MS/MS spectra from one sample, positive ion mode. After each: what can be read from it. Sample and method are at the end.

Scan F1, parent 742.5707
(146.9829 4.0)
(184.0745 100.0) [C5H15NO4P+]
(339.2869 2.6)
(537.5243 5.2) [C35H69O3+]
(538.5245 2.1)
(559.5042 2.4)
(601.5204 2.8)
(603.5329 14.6) [C39H71O4+]
(604.5343 3.9)
(605.5475 14.9)
(683.4985 16.7) [C39H72O7P+ loss of C3H9N]
(684.5002 7.7)
(742.5694 13.6) [C42H81NO7P+ (precursor)]
Which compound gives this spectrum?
Likely the lipid PC O-34:3 (C42H80NO7P, [M+H]+). (p = 0.77). Observed at 8.5 min.

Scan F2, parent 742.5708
(146.9828 5.3)
(184.0740 100.0) [C5H15NO4P+]
(537.5206 5.2)
(538.5273 2.3)
(603.5343 10.7) [C39H71O4+]
(604.5359 5.8)
(605.5473 14.2)
(683.4952 14.0)
(684.4991 5.9)
(742.5732 12.2) [C42H81NO7P+ (precursor)]
Annotation?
Likely the lipid PC O-34:3 (C42H80NO7P, [M+H]+). (p = 0.77). Observed at 8.5 min.

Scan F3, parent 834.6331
(109.1023 2.9)
(123.0804 2.3)
(184.0736 100.0) [C5H15NO4P+]
(185.0786 5.6)
(186.0854 3.8)
(203.1812 5.3) [C15H23+]
(207.9946 4.7)
(287.2338 2.5)
(337.2700 2.5)
(361.2715 19.5)
(362.2731 8.1)
(363.2942 4.0)
(385.2675 3.9)
(389.3024 4.6)
(474.3822 3.1)
(476.3809 3.8)
(651.5291 7.7) [C36H76O7P+]
(652.6002 4.0)
(653.5391 3.1)
(695.6279 2.5)
(775.5279 3.7)
(776.5914 11.9) [C46H83NO6P+ loss of C3H6O]
(777.5983 3.9)
(830.6863 10.1)
(831.7067 5.2)
(832.5977 3.1)
(832.7043 3.7)
(834.6418 3.0) [C49H89NO7P+ (precursor)]
Annotation?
Tentative composition C49H89NO7P+. A better scan would help confirm this. (p = 0.73). Observed at 8.6 min.

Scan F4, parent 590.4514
(86.1033 3.6)
(95.0857 4.0)
(104.1099 91.6)
(105.1155 7.3)
(125.0019 10.8)
(137.0593 2.6)
(151.1546 3.7)
(167.0983 4.1)
(184.0746 100.0) [C5H15NO4P+]
(185.0719 3.7)
(191.1055 2.9)
(247.2077 2.7)
(264.2636 4.7)
(267.1003 3.8)
(269.1360 3.8)
(282.2778 2.7)
(293.1435 2.8)
(299.2221 2.7)
(332.3373 2.8)
(378.2297 2.8)
(378.3913 3.8)
(430.1627 3.5)
(543.4355 3.5)
(587.5482 10.9)
(588.3781 3.9)
(588.4709 3.3)
(588.5605 6.0)
(590.4530 45.8) [C32H65NO6P+ (precursor)]
Best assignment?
Tentatively the lipid LPC O-24:2 (C32H64NO6P, [M+H]+). A better scan would help confirm this. (p = 0.69). Observed at 8.6 min.

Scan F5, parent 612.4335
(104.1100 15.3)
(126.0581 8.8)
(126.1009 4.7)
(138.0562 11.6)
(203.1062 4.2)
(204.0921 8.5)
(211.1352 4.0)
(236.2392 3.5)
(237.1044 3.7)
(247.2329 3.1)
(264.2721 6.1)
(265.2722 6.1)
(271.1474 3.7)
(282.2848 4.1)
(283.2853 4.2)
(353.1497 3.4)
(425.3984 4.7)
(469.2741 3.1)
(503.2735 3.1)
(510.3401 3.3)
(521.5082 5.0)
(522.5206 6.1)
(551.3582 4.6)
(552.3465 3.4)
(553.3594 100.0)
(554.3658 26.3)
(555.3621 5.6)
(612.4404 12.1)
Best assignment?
Ion formula C32H64NNaO6P+; adduct and structure open. This ion alone may not settle the call. Observed at 8.7 min.

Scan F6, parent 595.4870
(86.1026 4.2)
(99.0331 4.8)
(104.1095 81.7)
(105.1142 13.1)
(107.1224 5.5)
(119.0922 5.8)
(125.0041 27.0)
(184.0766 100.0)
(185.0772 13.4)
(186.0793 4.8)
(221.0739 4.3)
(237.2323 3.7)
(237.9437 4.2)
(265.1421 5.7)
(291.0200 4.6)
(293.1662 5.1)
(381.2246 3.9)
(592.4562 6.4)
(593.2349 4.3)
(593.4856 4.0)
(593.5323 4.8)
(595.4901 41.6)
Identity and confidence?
Ion formula C32H69NO6P+; adduct and structure open. What was isolated is the M+1 isotope of that ion. Observed at 8.7 min.

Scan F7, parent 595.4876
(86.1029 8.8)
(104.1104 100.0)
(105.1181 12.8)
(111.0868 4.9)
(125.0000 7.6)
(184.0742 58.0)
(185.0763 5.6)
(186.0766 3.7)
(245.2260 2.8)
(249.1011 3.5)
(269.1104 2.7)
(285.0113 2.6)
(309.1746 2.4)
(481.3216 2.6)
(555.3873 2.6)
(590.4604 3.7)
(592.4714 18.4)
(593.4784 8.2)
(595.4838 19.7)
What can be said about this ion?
Tentative composition C32H69NO6P+. What was isolated is the M+1 isotope of that ion. Observed at 8.7 min.

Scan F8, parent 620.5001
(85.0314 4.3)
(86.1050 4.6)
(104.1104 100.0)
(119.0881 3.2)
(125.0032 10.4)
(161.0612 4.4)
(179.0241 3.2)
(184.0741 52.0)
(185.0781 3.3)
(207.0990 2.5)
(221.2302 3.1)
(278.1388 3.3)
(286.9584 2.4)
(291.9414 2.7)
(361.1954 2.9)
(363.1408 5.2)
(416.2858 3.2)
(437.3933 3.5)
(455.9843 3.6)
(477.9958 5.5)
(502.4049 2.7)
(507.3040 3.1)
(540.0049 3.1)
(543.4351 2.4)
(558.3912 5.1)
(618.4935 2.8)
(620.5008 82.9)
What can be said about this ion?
Ion formula C34H71NO6P+; adduct and structure open. Observed at 8.7 min.

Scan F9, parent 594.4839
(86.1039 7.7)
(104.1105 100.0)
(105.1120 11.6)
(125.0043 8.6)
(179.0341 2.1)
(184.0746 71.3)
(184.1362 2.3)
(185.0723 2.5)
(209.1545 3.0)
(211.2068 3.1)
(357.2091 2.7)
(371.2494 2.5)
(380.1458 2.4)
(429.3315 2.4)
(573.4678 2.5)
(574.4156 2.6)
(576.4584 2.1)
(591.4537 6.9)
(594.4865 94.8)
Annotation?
Ion formula C32H69NO6P+; adduct and structure open. A better scan would help confirm this. Observed at 8.8 min.

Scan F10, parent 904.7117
(86.1050 6.9)
(132.1059 4.2)
(184.0746 100.0) [C5H15NO4P+]
(185.0757 17.7)
(187.1301 6.0)
(261.0364 5.0)
(261.1555 4.3)
(283.0188 13.3)
(341.3056 8.0) [C21H41O3+]
(342.1999 3.9)
(401.1966 4.4)
(625.2867 4.2)
(626.5405 4.3)
(627.5323 21.6)
(628.5336 13.6) [C40H70NO4+]
(629.5628 14.6) [C38H78O4P+]
(630.5484 5.8) [C40H72NO4+]
(718.6472 5.1)
(727.5583 4.3)
(781.3547 5.3)
(836.9797 4.4)
(842.6635 4.2)
(844.4913 3.9)
(844.6373 6.5)
(845.6279 7.7)
(847.6606 6.6) [C51H92O7P+ loss of C3H7N]
(902.6877 19.8)
(904.7234 18.8) [C54H99NO7P+ (precursor)]
What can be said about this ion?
Tentatively the lipid PC O-46:6 (C54H98NO7P, [M+H]+). (p = 0.63). Observed at 8.8 min.

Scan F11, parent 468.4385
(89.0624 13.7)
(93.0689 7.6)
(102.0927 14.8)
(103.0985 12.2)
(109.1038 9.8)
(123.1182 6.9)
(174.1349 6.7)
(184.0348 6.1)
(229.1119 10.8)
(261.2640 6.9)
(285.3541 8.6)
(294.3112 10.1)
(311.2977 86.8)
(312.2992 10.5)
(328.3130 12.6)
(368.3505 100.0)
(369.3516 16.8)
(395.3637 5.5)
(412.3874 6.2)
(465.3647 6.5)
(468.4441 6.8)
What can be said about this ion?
Ion formula C29H58NO3+; adduct and structure open. A better scan would help confirm this. Observed at 8.9 min.

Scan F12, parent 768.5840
(146.9822 2.7)
(184.0739 100.0) [C5H15NO4P+]
(185.0791 4.4)
(563.5387 2.8)
(627.5369 4.6) [C41H71O4+]
(628.5432 3.4)
(629.5443 2.8)
(709.5091 13.0)
(710.5119 4.2)
(711.5226 2.6)
(768.5829 12.5) [C44H83NO7P+ (precursor)]
Annotation?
Tentative composition C44H83NO7P+. A better scan would help confirm this. (p = 0.53). Observed at 9.0 min.

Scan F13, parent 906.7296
(86.0995 4.6)
(87.0995 2.9)
(104.1132 5.2)
(111.1157 3.3)
(125.0005 2.7)
(161.1369 3.1)
(184.0747 100.0) [C5H15NO4P+]
(184.1149 4.0)
(185.0758 7.2)
(213.0924 3.2)
(227.0952 3.2)
(228.1788 3.0)
(283.0162 5.8)
(337.2683 2.9)
(341.3054 2.8)
(577.5029 2.7)
(627.5384 10.1) [C41H71O4+]
(628.5265 3.2)
(628.5554 3.3)
(629.5446 3.4)
(709.7460 2.7)
(790.7055 3.1)
(843.6146 3.9)
(845.6313 3.9)
(902.7000 5.4)
(903.7070 3.0)
(904.7145 7.8)
(906.7284 16.7) [C54H101NO7P+ (precursor)]
What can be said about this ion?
Likely the lipid PC O-46:5 (C54H100NO7P, [M+H]+). (p = 0.75). Observed at 9.0 min.

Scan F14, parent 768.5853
(86.1008 2.2)
(146.9838 18.3) [C4H4O4P+]
(184.0743 100.0) [C5H15NO4P+]
(185.0781 6.2)
(563.5381 13.7) [C37H71O3+]
(564.5427 5.8)
(565.5511 4.8)
(585.5225 6.1) [C39H69O3+]
(586.5190 2.1)
(627.5327 8.6)
(628.5322 2.6)
(629.5521 2.8)
(631.5611 2.9)
(707.4937 5.2)
(708.4979 2.1)
(709.5132 47.8) [C41H74O7P+ loss of C3H9N]
(710.5184 19.6)
(711.5272 13.0)
(712.5264 5.0) [C40H75NO7P+ loss of C4H8]
(766.5683 3.7)
(768.5870 38.4) [C44H83NO7P+ (precursor)]
What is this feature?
Tentative composition C44H83NO7P+. A better scan would help confirm this. (p = 0.74). Observed at 9.0 min.

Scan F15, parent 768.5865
(146.9846 15.8) [C4H4O4P+]
(164.0104 2.3)
(184.0741 100.0) [C5H15NO4P+]
(185.0784 2.6)
(341.3030 2.4)
(563.5404 13.1) [C37H71O3+]
(564.5433 4.3)
(565.5475 2.9)
(585.5176 3.9)
(586.5226 2.0)
(627.5312 4.8)
(628.5336 3.5)
(629.5446 3.0)
(631.5700 2.2)
(707.4974 4.4)
(709.5136 35.6) [C41H74O7P+ loss of C3H9N]
(710.5176 14.8)
(711.5256 12.2) [C40H74NO7P+•]
(712.5374 3.1)
(766.5742 3.4)
(768.5857 27.0) [C44H83NO7P+ (precursor)]
Identity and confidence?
Likely formula C44H82NO7P ([M+H]+, ion C44H83NO7P+). A better scan would help confirm this. (p = 0.76). Observed at 9.1 min.

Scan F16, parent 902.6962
(86.0992 3.1)
(143.1412 3.1)
(173.0885 2.7)
(184.0750 100.0)
(185.0814 5.6) [C9H13O4+]
(219.1734 3.6)
(333.3194 2.9)
(382.2850 2.8)
(569.3569 3.3)
(576.4904 3.1)
(627.5355 9.3) [C41H71O4+]
(627.6505 3.3)
(628.5362 4.1)
(628.5939 2.8)
(629.5392 5.3)
(718.6285 7.0)
(720.6443 3.1)
(721.6399 4.2)
(725.5495 5.2) [C42H78O7P+]
(786.5906 5.3)
(841.6060 7.9)
(842.5911 3.5)
(843.6398 8.5)
(846.6485 3.1)
(847.7285 2.7)
(899.6719 5.6)
(900.6757 13.1)
(902.6923 11.7) [C54H97NO7P+ (precursor)]
What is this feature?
Tentative composition C54H97NO7P+. (p = 0.67). Observed at 9.1 min.

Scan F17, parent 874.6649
(146.9866 5.9)
(184.0745 100.0) [C5H15NO4P+]
(185.0788 2.8)
(186.0798 3.2)
(600.5034 2.5)
(671.6489 2.1)
(813.5515 2.4)
(815.5900 7.7)
(816.5925 5.1) [C48H83NO7P+ loss of C4H10]
(817.6082 7.8) [C49H86O7P+ loss of C3H7N]
(818.6017 6.2) [C48H85NO7P+ loss of C4H8]
(819.6124 4.4)
(871.6862 2.5)
(872.6605 3.3)
(874.6741 25.2) [C52H93NO7P+ (precursor)]
What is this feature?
Tentative composition C52H93NO7P+. A better scan would help confirm this. (p = 0.69). Observed at 9.1 min.

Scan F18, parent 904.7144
(86.1006 3.9)
(98.9890 3.0)
(125.0035 3.4)
(138.1705 2.7)
(184.0739 100.0) [C5H15NO4P+]
(185.0732 5.0)
(188.8222 2.4)
(213.1229 2.8)
(238.1215 3.5)
(241.1961 2.8)
(269.2250 2.7)
(337.1702 3.5)
(340.3034 2.5)
(341.2994 6.3)
(371.2302 3.5)
(550.2958 2.6)
(627.5198 3.6)
(628.5439 5.3) [C37H75NO4P+]
(666.4840 2.9)
(718.6284 3.1)
(719.6182 2.8)
(843.6202 5.4)
(844.6109 4.0)
(845.6268 3.6)
(900.7281 2.7)
(902.4904 2.9)
(902.7083 7.8)
(904.7143 10.2)
Best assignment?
Likely the lipid PC O-46:6 (C54H98NO7P, [M+H]+). (p = 0.75). Observed at 9.1 min.

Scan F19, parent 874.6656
(146.9837 6.1) [C4H4O4P+]
(184.0742 100.0) [C5H15NO4P+]
(185.0752 3.8)
(671.6292 3.3)
(673.6442 3.0)
(691.6163 2.7)
(693.6101 2.9)
(813.5837 2.4)
(815.5931 12.7) [C49H84O7P+ loss of C3H9N]
(816.5897 8.5) [C48H83NO7P+ loss of C4H10]
(817.6075 14.1) [C49H86O7P+ loss of C3H7N]
(818.6108 6.0)
(819.6263 3.0)
(872.6603 3.4)
(874.6606 19.0) [C52H93NO7P+ (precursor)]
Best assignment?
Tentatively the lipid PC O-44:7 (C52H92NO7P, [M+H]+). A better scan would help confirm this. (p = 0.68). Observed at 9.2 min.

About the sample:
Sample origin: Homo sapiens
Mass spectrometer: maXis
Material: sputum
Method: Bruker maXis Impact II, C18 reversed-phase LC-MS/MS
Clinical group: cystic fibrosis
Extract: ethyl acetate and methanol
Project: Longitudinal CF Sputum Samples
Keywords: Cystic Fibrosis
